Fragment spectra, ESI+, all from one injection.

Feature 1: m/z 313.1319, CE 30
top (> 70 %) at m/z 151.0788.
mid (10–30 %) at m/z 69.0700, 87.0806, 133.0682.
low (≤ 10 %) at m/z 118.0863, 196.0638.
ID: Likely formula C12H24O7S ([M+H]+, ion C12H25O7S+). It comes off at 380 s.
Peaks: m/z 151.0788 C6H15O2S+ (C6H10O5 lost) | m/z 133.0682 C6H13OS+ (C6H12O6 lost) | m/z 87.0806 C5H11O+ | m/z 69.0700 C5H9+
Structure candidates for C12H24O7S [M+H]+, most likely first: 0.14 C[S+]([O-])CCCCCOC1OC(CO)C(O)C(O)C1O (in silico) | 0.86 not listed

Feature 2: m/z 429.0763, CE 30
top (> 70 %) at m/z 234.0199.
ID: Best ion formula, uncertain: C12H26KN2O8S2+. This ion alone may not settle the call. It comes off at 377 s.
Peaks: m/z 234.0199 C6H13KNO4S+ (C6H13NO4S lost)

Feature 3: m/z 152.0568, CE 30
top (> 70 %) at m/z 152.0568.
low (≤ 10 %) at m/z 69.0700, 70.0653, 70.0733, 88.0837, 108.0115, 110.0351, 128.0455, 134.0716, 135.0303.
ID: Ion formula C5H6N5O+; adduct and structure open. It comes off at 381 s.

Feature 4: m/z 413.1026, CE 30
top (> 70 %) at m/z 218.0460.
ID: [2M+Na]+ of C6H13NO4S; a weak lead is MES, O=S(=O)(O)CCN1CCOCC1 or something close to it. This ion alone may not settle the call. It comes off at 378 s.

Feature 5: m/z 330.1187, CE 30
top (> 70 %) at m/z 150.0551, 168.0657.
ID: Likely formula C14H19NO8 ([M+H]+, ion C14H20NO8+). It comes off at 382 s.
Peaks: m/z 168.0657 C8H10NO3+ (C6H10O5 lost) | m/z 150.0551 C8H8NO2+ (C6H12O6 lost)

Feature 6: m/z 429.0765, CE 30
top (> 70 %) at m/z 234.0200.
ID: Best ion formula, uncertain: C12H26KN2O8S2+. This ion alone may not settle the call. It comes off at 381 s.
Peaks: m/z 234.0200 C6H13KNO4S+ (C6H13NO4S lost)

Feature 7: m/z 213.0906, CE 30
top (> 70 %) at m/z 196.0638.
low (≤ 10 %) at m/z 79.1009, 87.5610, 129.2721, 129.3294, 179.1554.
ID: Best ion formula, uncertain: C9H14ClN4+. It comes off at 379 s.
Peaks: m/z 196.0638 C9H11ClN3+ (NH3 lost)
Structure candidates for C9H13ClN4 [M+H]+, most likely first: 0.07 1-(6-chloropyridazin-3-yl)piperidin-3-amine, NC1CCCN(c2ccc(Cl)nn2)C1 | 0.03 1-(6-chloropyridazin-3-yl)piperidin-4-amine, NC1CCN(c2ccc(Cl)nn2)CC1 | 0.90 not listed

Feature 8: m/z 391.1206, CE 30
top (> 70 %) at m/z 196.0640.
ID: Likely MES, O=S(=O)(O)CCN1CCOCC1 (C6H13NO4S, [2M+H]+). This ion alone may not settle the call. It comes off at 378 s.
Peaks: m/z 196.0640 C6H14NO4S+ (C6H13NO4S lost)

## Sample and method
Source: Arabidopsis thaliana
Acquired on: Thermo Q Exactive HF hybrid Orbitrap
Method: HILIC amide, positive mode
Material: plant tissue
Dataset: Arabidopsis Nit1 knockout metabolomics
Accession: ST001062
